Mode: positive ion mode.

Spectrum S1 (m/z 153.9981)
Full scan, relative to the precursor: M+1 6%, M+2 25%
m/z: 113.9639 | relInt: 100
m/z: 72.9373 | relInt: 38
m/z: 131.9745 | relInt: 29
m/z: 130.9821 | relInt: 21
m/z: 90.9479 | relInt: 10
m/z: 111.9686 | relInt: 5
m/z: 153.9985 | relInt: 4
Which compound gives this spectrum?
Reads as inorganic or metal-containing ion. Eluted at 74 s. CE 30.

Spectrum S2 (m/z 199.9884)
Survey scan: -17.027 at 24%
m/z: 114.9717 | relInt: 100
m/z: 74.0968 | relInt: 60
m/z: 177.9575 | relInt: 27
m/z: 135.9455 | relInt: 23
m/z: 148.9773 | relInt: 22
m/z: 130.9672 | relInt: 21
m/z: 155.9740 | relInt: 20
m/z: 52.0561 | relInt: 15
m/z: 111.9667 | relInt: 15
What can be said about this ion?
Reads as inorganic or metal-containing ion. Eluted at 75 s. CE 30.

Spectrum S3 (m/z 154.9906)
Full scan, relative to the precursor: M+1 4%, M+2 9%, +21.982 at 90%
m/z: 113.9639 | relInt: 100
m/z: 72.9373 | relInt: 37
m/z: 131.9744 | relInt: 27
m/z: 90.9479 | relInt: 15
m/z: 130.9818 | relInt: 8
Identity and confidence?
Reads as inorganic or metal-containing ion. Eluted at 75 s. CE 30.

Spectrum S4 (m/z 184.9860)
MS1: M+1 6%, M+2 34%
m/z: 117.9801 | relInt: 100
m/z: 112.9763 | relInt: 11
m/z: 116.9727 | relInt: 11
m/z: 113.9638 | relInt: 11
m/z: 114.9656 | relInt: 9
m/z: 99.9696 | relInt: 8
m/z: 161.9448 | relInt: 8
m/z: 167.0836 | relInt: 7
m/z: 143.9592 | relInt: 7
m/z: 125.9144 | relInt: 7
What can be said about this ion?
Reads as inorganic or metal-containing ion. Eluted at 75 s. CE 30.

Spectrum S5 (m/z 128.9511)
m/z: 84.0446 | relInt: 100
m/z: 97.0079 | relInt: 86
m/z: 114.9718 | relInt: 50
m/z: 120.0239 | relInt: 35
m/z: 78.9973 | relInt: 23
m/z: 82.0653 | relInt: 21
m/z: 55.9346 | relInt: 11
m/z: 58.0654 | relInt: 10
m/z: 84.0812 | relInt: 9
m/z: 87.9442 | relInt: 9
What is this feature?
Ion formula probably C2H3Cl2O2+. The call may need more than this one scan. Much of the strong signal is not assigned to this ion. Eluted at 77 s. CE 30.

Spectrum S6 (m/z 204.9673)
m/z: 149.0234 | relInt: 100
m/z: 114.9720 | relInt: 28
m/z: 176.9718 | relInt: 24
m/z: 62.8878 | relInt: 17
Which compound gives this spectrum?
Reads as inorganic or metal-containing ion. A better scan would help confirm this. The spectrum may be mixed. Eluted at 77 s. CE 30.

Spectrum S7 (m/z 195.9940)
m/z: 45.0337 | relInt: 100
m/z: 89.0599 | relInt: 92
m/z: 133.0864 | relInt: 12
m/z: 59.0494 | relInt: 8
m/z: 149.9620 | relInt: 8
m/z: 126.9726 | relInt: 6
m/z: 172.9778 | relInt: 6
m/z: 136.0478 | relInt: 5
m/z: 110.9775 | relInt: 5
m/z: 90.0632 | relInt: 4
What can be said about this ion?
Reads as inorganic or metal-containing ion. A better scan would help confirm this. Eluted at 77 s. CE 30.

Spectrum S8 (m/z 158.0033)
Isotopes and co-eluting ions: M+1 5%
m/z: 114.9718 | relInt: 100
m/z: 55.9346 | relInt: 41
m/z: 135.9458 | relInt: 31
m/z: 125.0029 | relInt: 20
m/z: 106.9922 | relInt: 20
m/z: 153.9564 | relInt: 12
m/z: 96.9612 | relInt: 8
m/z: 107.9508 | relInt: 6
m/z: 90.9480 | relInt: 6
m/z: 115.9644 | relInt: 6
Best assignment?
Reads as inorganic or metal-containing ion. Eluted at 78 s. CE 30.

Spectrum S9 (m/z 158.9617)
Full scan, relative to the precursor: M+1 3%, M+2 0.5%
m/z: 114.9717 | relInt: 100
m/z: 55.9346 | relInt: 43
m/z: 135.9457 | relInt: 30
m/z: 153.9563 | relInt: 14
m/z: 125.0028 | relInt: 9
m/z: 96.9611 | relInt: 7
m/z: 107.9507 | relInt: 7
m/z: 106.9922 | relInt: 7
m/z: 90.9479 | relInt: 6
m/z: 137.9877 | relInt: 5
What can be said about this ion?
Reads as inorganic or metal-containing ion. Eluted at 78 s. CE 30.

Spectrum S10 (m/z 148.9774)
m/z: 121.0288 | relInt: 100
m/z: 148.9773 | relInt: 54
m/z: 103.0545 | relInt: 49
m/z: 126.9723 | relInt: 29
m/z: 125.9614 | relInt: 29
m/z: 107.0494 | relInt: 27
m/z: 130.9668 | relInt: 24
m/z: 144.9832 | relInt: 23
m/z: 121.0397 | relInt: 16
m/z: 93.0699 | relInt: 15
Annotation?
Reads as inorganic or metal-containing ion. A better scan would help confirm this. The spectrum may be mixed. Eluted at 78 s. CE 30.

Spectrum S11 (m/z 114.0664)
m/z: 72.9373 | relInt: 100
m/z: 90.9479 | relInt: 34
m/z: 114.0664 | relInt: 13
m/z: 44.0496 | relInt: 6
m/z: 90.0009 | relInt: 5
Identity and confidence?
Ion formula probably C4H8N3O+. Much of the strong signal is not assigned to this ion. The spectrum may be mixed. Eluted at 79 s. CE 30.

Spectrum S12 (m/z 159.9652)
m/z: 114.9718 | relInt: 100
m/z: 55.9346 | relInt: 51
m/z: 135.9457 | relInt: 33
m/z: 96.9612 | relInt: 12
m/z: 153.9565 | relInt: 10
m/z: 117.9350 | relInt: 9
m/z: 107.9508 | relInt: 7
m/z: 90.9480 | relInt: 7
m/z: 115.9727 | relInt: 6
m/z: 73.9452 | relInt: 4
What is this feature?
Reads as inorganic or metal-containing ion. The spectrum may be mixed. Eluted at 80 s. CE 30.

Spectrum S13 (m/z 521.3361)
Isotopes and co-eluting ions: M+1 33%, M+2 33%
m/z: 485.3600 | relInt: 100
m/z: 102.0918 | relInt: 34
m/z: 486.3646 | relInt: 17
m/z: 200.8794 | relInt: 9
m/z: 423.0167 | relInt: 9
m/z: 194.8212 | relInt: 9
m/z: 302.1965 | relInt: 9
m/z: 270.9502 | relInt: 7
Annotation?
Neutral losses: HCl to 485.3600. Low-mass fragments fit 102.0918 C5H12NO+. Candidate ion formulas, none certain: C26H50ClN2O6+ (54% of fragment height). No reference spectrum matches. Eluted at 81 s. CE 30.

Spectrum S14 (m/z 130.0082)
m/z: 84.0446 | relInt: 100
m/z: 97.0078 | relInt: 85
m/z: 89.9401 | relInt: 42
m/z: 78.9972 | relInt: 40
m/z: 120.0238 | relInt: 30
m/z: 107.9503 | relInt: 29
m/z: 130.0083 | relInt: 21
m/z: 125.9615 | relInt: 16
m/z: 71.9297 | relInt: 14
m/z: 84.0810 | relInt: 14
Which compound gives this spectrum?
Reads as aluminium adduct ion (AlC3H5NO3+). The spectrum may be mixed. Eluted at 81 s. CE 30.

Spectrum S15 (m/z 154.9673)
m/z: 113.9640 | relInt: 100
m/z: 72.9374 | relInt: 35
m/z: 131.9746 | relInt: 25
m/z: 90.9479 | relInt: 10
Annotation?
Reads as inorganic or metal-containing ion. The spectrum may be mixed. Eluted at 81 s. CE 30.

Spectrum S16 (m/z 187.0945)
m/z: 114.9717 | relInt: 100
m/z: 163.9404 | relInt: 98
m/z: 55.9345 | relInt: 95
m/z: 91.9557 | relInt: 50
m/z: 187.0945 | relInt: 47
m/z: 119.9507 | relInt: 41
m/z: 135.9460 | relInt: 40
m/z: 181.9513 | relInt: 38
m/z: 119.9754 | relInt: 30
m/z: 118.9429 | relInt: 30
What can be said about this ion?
Reads as inorganic or metal-containing ion. The spectrum may be mixed. Eluted at 83 s. CE 30.

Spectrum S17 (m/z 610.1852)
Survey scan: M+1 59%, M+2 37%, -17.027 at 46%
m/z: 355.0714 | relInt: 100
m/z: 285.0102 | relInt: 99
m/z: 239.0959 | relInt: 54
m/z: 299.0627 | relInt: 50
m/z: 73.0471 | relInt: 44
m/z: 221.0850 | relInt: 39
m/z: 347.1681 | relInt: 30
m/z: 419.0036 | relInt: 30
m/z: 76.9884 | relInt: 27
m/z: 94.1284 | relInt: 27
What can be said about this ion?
Reads as siloxane background ion. Eluted at 83 s. CE 30.

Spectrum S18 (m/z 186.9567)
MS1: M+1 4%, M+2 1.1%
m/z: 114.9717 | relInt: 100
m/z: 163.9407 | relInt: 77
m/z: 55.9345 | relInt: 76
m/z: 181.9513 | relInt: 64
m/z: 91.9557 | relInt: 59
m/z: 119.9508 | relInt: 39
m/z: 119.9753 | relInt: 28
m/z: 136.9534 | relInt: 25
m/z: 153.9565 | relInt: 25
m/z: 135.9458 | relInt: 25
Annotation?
Reads as inorganic or metal-containing ion. Eluted at 83 s. CE 30.

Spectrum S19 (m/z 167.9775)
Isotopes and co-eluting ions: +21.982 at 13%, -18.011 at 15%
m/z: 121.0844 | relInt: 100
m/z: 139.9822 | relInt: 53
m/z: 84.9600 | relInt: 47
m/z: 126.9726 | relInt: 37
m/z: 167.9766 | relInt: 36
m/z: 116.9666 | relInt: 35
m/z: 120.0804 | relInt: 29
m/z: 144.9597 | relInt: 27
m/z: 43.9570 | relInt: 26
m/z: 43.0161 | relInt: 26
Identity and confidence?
Reads as inorganic or metal-containing ion. A better scan would help confirm this. Eluted at 83 s. CE 30.

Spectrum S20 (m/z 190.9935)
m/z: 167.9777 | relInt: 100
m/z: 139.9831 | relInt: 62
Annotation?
Reads as inorganic or metal-containing ion. A better scan would help confirm this. Eluted at 84 s. CE 30.

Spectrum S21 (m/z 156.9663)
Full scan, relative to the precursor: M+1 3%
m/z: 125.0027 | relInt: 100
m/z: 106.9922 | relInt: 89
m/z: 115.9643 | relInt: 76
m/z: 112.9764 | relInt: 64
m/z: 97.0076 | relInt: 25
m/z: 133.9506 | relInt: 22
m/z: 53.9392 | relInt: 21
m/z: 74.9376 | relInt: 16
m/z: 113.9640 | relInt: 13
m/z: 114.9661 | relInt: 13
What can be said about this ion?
Reads as inorganic or metal-containing ion. Eluted at 88 s. CE 30.

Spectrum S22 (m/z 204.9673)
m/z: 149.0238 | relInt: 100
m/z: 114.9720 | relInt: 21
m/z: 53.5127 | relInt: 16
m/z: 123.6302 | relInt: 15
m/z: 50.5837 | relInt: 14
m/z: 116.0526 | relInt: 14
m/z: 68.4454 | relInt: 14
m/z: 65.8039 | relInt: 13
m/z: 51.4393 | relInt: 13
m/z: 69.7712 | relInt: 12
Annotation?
Reads as inorganic or metal-containing ion. A better scan would help confirm this. The spectrum may be mixed. Eluted at 89 s. CE 30.

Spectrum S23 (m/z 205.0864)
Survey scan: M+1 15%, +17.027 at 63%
m/z: 149.0238 | relInt: 100 | assignment: C8H5O3+ (C4H8 lost)
m/z: 86.4694 | relInt: 13
m/z: 80.8614 | relInt: 12
m/z: 127.4756 | relInt: 11
Identity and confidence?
The ion is C12H13O3+. A better scan would help confirm this. Eluted at 89 s. CE 30.
Candidates for C12H14O4 [M+H-H2O]+, with the chance of each: Monobutyl phthalate, CCCCOC(=O)c1ccccc1C(=O)O 0.13; other 0.87

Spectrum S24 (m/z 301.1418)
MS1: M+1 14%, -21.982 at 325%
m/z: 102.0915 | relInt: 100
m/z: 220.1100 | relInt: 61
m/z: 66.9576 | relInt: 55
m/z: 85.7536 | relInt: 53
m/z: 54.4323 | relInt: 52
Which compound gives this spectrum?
The ion is C16H22NaO4+. Another ion of the same compound would help confirm this. Much of the strong signal is not assigned to this ion. Eluted at 91 s. CE 30.

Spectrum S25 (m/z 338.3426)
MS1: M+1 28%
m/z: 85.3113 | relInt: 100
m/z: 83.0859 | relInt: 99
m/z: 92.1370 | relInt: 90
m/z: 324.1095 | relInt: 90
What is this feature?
The ion is C22H44NO+. A better scan would help confirm this. Much of the strong signal is not assigned to this ion. Eluted at 92 s. CE 30.

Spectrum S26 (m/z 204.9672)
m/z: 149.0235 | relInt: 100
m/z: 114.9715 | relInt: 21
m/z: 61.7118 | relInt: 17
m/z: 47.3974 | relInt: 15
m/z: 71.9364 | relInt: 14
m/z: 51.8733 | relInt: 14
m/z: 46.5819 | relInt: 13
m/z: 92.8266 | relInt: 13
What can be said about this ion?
Reads as inorganic or metal-containing ion. A better scan would help confirm this. The spectrum may be mixed. Eluted at 94 s. CE 30.

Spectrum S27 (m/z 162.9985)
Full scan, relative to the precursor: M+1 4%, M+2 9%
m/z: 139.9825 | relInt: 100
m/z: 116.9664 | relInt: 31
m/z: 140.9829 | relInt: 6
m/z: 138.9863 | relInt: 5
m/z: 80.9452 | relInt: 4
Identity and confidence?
Reads as inorganic or metal-containing ion. Eluted at 94 s. CE 30.

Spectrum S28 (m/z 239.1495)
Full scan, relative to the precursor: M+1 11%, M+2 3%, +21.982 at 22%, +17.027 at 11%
m/z: 89.0599 | relInt: 100 | assignment: C4H9O2+ (C6H14O4 lost)
m/z: 133.0868 | relInt: 22 | assignment: C6H13O3+ (C4H10O3 lost)
m/z: 88.2110 | relInt: 13
m/z: 65.4471 | relInt: 12
m/z: 63.3873 | relInt: 12
m/z: 86.5690 | relInt: 12
m/z: 92.7536 | relInt: 12
What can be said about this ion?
Tentatively pentaethylene glycol, OCCOCCOCCOCCOCCO (C10H22O6, [M+H]+). A better scan would help confirm this. Eluted at 97 s. CE 30.
Candidates for C10H22O6 [M+H]+, with the chance of each: pentaethylene glycol, OCCOCCOCCOCCOCCO 0.55; other 0.45

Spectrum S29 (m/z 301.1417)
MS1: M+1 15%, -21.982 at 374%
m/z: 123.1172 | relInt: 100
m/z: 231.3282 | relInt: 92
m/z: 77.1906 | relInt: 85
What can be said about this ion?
The ion is C16H22NaO4+. Another ion of the same compound would help confirm this. Much of the strong signal is not assigned to this ion. Eluted at 98 s. CE 30.

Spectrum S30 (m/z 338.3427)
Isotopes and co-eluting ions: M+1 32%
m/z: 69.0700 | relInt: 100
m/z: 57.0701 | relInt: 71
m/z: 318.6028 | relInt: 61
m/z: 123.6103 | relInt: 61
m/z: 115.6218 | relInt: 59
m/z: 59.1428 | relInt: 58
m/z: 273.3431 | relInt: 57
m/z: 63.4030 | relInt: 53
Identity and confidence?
The ion is C22H44NO+. Much of the strong signal is not assigned to this ion. Eluted at 98 s. CE 30.

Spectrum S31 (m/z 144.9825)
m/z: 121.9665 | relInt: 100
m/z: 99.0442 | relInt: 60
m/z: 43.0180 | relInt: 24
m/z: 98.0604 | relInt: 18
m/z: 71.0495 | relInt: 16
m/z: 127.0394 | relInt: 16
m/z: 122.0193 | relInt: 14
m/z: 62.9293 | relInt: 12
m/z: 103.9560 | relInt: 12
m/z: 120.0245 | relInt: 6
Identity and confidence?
Reads as inorganic or metal-containing ion. A better scan would help confirm this. The spectrum may be mixed. Eluted at 98 s. CE 30.

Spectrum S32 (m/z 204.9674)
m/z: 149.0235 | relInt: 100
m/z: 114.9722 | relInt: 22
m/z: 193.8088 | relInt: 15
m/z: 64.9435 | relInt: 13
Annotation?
Reads as inorganic or metal-containing ion. A better scan would help confirm this. The spectrum may be mixed. Eluted at 99 s. CE 30.

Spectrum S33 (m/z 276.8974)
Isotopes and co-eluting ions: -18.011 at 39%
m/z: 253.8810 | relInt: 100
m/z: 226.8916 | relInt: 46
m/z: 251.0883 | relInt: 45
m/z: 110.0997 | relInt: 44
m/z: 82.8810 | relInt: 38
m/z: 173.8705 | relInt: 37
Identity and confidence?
Reads as inorganic or metal-containing ion. Eluted at 99 s. CE 30.

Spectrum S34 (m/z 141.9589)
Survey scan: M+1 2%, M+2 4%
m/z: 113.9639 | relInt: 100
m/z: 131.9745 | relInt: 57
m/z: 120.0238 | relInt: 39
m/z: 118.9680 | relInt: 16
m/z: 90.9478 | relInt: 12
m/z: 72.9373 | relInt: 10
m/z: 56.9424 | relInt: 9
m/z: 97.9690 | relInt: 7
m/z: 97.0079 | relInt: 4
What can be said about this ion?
Reads as inorganic or metal-containing ion. Eluted at 100 s. CE 30.

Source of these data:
Acquired on: Thermo Orbitrap Exploris 120
Study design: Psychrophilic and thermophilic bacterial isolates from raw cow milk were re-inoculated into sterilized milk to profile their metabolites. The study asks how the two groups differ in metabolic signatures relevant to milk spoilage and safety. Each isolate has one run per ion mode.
Run details: group: thermophile; material: sterilized milk culture; method: positive ion mode; strain: isolate DR1; treatment: thermophilic isolate inoculated, 55 C for 48 hours
Dataset: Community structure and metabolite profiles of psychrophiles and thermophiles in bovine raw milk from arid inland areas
